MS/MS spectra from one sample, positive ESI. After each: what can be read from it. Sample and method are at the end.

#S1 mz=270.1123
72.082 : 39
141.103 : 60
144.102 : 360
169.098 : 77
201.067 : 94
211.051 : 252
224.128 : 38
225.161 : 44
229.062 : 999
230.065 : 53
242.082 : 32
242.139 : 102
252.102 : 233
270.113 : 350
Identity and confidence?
Tentative composition C16H16NO3+. This ion alone may not settle the call. Much of the strong signal is not assigned to this ion. RT = 9.5 min

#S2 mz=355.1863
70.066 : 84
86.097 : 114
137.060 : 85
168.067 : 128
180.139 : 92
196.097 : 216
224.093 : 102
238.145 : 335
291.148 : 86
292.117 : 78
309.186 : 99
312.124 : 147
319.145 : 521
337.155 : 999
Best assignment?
Tentative composition C17H27N2O6+. Much of the strong signal is not assigned to this ion. RT = 9.5 min

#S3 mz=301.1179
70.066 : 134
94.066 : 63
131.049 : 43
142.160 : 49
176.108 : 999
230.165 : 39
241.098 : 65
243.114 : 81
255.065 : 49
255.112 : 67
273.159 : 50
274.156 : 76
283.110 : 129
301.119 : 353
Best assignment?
Tentative composition C16H17N2O4+. RT = 9.5 min.
Assigned peaks: 301.119 C16H17N2O4+ (precursor); 283.110 C16H15N2O3+ (H2O lost); 243.114 C14H15N2O2+ (C2H2O2 lost); 241.098 C14H13N2O2+ (C2H4O2 lost); 176.108 C11H14NO+; 131.049 C9H7O+; 94.066 C6H8N+; 70.066 C4H8N+

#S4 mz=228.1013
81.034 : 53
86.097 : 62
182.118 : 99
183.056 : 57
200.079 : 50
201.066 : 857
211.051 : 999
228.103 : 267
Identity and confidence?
The ion is C14H14NO2+. Possibly formed in the source. Much of the strong signal is not assigned to this ion. RT = 9.5 min

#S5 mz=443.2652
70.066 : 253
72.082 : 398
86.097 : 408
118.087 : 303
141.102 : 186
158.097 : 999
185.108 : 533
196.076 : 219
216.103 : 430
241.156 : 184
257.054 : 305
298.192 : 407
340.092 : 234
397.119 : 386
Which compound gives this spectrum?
Ranked ion formulas (unconfirmed): C24H35N4O4+, score 0.15. Low-mass fragments fit 158.097 C11H12N+, 118.087 C5H12NO2+, 86.097 C5H12N+, 70.066 C4H8N+. Commonly read as 70.066 (proline immonium), though other structures fit. RT = 9.5 min

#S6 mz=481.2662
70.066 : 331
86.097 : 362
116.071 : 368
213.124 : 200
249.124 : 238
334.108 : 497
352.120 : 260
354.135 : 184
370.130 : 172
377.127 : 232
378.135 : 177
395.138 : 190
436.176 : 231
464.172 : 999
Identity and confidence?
Low-mass fragments fit 116.071 C5H10NO2+, 86.097 C5H12N+, 70.066 C4H8N+. Commonly read as 86.097 (leucine or isoleucine immonium), 70.066 (proline immonium), though other structures fit. RT = 9.5 min

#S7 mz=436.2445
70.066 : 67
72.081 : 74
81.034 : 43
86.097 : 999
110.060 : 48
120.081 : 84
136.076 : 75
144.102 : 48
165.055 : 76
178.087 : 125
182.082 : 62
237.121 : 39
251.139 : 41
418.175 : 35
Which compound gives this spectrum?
Ranked ion formulas (unconfirmed): C22H34N3O6+, score 0.30. Low-mass fragments fit 136.076 C8H10NO+, 120.081 C8H10N+, 86.097 C5H12N+, 72.081 C4H10N+, 70.066 C4H8N+. Commonly read as 86.097 (leucine or isoleucine immonium), though other structures fit. RT = 9.5 min

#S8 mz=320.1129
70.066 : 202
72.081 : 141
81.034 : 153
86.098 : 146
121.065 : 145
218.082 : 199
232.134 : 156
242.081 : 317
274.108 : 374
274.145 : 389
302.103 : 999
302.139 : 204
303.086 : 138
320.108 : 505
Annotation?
C16H18NO6+; most likely C16H17NO6 as [M+H]+. No structure assigned. RT = 9.6 min.
Assigned peaks: 302.103 C16H16NO5+ (H2O lost); 274.108 C15H16NO4+ (CH2O2 lost); 242.081 C14H12NO3+ (C2H6O3 lost); 232.134 C14H18NO2+ (C2O4 lost); 218.082 C12H12NO3+; 121.065 C8H9O+; 86.098 C5H12N+; 81.034 C5H5O+; 72.081 C4H10N+; 70.066 C4H8N+

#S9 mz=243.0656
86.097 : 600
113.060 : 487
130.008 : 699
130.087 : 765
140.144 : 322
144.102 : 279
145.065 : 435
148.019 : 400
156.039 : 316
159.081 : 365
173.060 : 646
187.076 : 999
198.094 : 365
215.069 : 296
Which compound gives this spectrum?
Low-mass fragments fit 86.097 C5H12N+. Commonly read as 86.097 (leucine or isoleucine immonium), though other structures fit. RT = 9.6 min

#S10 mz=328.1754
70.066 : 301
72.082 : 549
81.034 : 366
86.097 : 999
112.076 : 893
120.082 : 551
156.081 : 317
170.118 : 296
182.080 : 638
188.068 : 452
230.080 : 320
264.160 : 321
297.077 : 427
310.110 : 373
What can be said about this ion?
Tentative composition C16H26NO6+. This spectrum alone may not be enough to confirm it. RT = 9.6 min.
Assigned peaks: 264.160 C15H22NO3+ (CH2O2 + H2O lost); 230.080 C10H14O6+•; 170.118 C9H16NO2+; 156.081 C11H10N+; 120.082 C8H10N+; 112.076 C6H10NO+; 86.097 C5H12N+; 81.034 C5H5O+; 72.082 C4H10N+; 70.066 C4H8N+

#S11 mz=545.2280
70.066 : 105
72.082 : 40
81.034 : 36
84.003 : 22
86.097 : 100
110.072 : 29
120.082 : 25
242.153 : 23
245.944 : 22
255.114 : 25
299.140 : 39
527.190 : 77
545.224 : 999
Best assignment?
Low-mass fragments fit 120.082 C8H10N+, 110.072 C5H8N3+, 86.097 C5H12N+, 81.034 C5H5O+, 72.082 C4H10N+. Commonly read as 120.082 (phenylalanine immonium), 110.072 (histidine immonium), 86.097 (leucine or isoleucine immonium), though other structures fit. RT = 9.6 min

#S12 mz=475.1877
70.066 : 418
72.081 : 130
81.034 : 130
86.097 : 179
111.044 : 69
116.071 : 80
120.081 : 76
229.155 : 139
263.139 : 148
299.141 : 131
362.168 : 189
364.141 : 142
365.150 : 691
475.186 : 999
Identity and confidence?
Low-mass fragments fit 120.081 C8H10N+, 116.071 C5H10NO2+, 111.044 C6H7O2+, 86.097 C5H12N+, 81.034 C5H5O+, 72.081 C4H10N+, 70.066 C4H8N+. Commonly read as 86.097 (leucine or isoleucine immonium), 70.066 (proline immonium), though other structures fit. RT = 9.6 min

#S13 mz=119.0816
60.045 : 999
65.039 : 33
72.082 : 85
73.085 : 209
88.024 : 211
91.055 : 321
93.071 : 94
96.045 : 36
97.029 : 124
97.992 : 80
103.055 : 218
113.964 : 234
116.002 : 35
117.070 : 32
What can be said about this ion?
Tentative composition C4H11N2O2+. This spectrum alone may not be enough to confirm it. RT = 9.6 min

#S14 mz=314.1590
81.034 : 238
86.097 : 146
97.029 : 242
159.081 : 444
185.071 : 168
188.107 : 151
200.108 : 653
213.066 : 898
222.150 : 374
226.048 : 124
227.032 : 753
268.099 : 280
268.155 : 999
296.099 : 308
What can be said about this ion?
Mass differences fit CH2O2 to 268.155. Low-mass fragments fit 97.029 C5H5O2+, 86.097 C5H12N+, 81.034 C5H5O+. RT = 9.6 min

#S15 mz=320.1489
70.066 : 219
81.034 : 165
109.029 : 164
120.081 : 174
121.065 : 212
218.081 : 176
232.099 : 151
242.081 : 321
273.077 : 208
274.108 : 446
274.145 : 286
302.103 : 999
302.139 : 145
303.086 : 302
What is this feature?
Mass differences fit H2O to 302.139, CH2O2 to 274.145, C2H6O to 274.108. Low-mass fragments fit 121.065 C8H9O+, 120.081 C8H10N+, 109.029 C6H5O2+, 81.034 C5H5O+, 70.066 C4H8N+. Commonly read as 120.081 (phenylalanine immonium), 70.066 (proline immonium), though other structures fit. RT = 9.6 min

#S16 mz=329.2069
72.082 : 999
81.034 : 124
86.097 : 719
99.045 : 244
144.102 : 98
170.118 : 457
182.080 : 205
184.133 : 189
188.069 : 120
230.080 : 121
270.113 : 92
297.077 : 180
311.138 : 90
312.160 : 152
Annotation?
C16H29N2O5+; most likely C16H28N2O5 as [M+H]+. No structure assigned. RT = 9.6 min.
Assigned peaks: 184.133 C10H18NO2+; 170.118 C9H16NO2+; 144.102 C7H14NO2+; 99.045 C5H7O2+; 86.097 C5H12N+; 81.034 C5H5O+; 72.082 C4H10N+

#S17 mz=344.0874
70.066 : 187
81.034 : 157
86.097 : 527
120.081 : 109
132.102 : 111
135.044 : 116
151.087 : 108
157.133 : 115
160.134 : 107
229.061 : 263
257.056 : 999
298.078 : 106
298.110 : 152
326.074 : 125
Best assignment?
Ranked ion formulas (unconfirmed): C16H14N3O6+, score 0.91. If right, neutral C16H13N3O6, [M+H]+. If C16H14N3O6+: main product ions: 257.056 C13H9N2O4+, 229.061 C12H9N2O3+, 135.044 C8H7O2+, 120.081 C8H10N+, 81.034 C5H5O+, 70.066 C4H8N+. RT = 9.6 min

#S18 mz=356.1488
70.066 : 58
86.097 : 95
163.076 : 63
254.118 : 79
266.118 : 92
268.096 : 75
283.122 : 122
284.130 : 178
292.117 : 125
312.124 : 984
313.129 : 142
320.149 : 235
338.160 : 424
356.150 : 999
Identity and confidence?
Low-mass fragments fit 86.097 C5H12N+, 70.066 C4H8N+. RT = 9.6 min

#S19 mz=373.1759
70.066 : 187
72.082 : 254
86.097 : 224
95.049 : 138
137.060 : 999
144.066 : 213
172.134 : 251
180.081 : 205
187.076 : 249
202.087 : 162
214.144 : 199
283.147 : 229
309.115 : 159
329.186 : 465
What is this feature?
Low-mass fragments fit 172.134 C9H18NO2+, 95.049 C6H7O+, 86.097 C5H12N+, 72.082 C4H10N+, 70.066 C4H8N+. Commonly read as 86.097 (leucine or isoleucine immonium), 70.066 (proline immonium), though other structures fit. RT = 9.6 min

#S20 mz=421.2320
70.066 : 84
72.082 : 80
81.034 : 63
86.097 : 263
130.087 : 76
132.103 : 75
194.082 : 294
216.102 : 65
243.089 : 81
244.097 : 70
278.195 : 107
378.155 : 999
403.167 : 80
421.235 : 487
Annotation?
Low-mass fragments fit 132.103 C6H14NO2+, 130.087 C6H12NO2+, 86.097 C5H12N+, 81.034 C5H5O+, 70.066 C4H8N+. Commonly read as 86.097 (leucine or isoleucine immonium), though other structures fit. RT = 9.6 min

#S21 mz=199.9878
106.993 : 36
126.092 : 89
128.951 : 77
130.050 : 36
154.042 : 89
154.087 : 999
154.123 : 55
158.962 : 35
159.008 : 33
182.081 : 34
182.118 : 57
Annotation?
Unknown. RT = 9.6 min

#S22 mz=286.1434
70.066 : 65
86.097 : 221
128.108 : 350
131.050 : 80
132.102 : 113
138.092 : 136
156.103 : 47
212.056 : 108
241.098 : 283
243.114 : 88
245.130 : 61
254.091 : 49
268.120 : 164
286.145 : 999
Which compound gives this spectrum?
C17H20NO3+; most likely C17H19NO3 as [M+H]+. No structure assigned. RT = 9.6 min.
Assigned peaks: 286.145 C17H20NO3+ (precursor); 156.103 C8H14NO2+; 138.092 C8H12NO+; 132.102 C6H14NO2+; 131.050 C9H7O+; 128.108 C7H14NO+; 86.097 C5H12N+; 70.066 C4H8N+

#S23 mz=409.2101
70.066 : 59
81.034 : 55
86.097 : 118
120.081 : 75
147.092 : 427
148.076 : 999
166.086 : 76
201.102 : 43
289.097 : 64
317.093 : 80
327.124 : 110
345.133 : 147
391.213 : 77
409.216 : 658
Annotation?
Low-mass fragments fit 147.092 C9H11N2+, 120.081 C8H10N+, 86.097 C5H12N+, 81.034 C5H5O+, 70.066 C4H8N+. RT = 9.6 min

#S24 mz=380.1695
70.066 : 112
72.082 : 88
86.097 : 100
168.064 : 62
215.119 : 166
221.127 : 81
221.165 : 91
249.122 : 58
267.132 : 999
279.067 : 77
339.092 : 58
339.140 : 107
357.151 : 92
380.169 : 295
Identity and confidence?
Ranked ion formulas (unconfirmed): C19H26NO7+, score 0.31. Low-mass fragments fit 86.097 C5H12N+, 72.082 C4H10N+, 70.066 C4H8N+. RT = 9.6 min

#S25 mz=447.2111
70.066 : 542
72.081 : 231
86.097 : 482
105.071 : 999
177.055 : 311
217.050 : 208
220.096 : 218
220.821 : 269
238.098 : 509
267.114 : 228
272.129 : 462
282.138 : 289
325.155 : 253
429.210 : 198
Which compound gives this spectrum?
Low-mass fragments fit 105.071 C8H9+, 86.097 C5H12N+, 72.081 C4H10N+, 70.066 C4H8N+. Commonly read as 86.097 (leucine or isoleucine immonium), 70.066 (proline immonium), though other structures fit. RT = 9.6 min

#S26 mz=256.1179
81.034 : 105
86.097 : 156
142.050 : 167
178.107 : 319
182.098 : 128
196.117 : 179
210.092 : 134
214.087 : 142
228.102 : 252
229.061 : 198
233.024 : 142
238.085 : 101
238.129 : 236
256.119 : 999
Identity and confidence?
The ion is C12H18NO5+. This ion alone may not settle the call. RT = 9.6 min

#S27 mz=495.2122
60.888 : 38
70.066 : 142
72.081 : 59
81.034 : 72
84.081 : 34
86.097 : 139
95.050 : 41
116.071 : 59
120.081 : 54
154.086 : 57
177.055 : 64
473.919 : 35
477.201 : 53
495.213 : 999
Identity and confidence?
Low-mass fragments fit 120.081 C8H10N+, 116.071 C5H10NO2+, 95.050 C6H7O+, 86.097 C5H12N+, 84.081 C5H10N+, 81.034 C5H5O+, 72.081 C4H10N+, 70.066 C4H8N+. Commonly read as 120.081 (phenylalanine immonium), 86.097 (leucine or isoleucine immonium), 84.081 (lysine or pipecolate immonium), though other structures fit. RT = 9.6 min

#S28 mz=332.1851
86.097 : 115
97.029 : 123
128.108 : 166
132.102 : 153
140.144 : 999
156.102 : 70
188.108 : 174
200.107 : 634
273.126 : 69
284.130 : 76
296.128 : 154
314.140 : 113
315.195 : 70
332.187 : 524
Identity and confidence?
Tentative composition C19H26NO4+. RT = 9.6 min.
Assigned peaks: 332.187 C19H26NO4+ (precursor); 284.130 C17H18NO3+ (C2H8O lost); 200.107 C13H14NO+; 188.108 C12H14NO+; 156.102 C8H14NO2+; 140.144 C9H18N+; 132.102 C6H14NO2+; 128.108 C7H14NO+; 97.029 C5H5O2+; 86.097 C5H12N+

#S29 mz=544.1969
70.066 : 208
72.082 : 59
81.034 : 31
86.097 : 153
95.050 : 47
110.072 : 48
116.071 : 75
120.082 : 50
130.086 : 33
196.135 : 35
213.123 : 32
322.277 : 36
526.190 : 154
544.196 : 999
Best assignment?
Low-mass fragments fit 120.082 C8H10N+, 116.071 C5H10NO2+, 110.072 C5H8N3+, 95.050 C6H7O+, 86.097 C5H12N+, 81.034 C5H5O+, 70.066 C4H8N+. Commonly read as 120.082 (phenylalanine immonium), 110.072 (histidine immonium), 86.097 (leucine or isoleucine immonium), though other structures fit. RT = 9.6 min

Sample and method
Source given for the study: cereal vinegar sediment (food)
Acquired on: Q Exactive HF-X
Preparation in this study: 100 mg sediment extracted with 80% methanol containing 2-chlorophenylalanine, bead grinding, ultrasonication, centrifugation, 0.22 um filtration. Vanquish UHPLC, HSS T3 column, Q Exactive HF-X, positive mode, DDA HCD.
Method: positive mode, HSS T3, Q Exactive HF-X
Extract: 80% methanol
Material: cereal vinegar sediment
Project: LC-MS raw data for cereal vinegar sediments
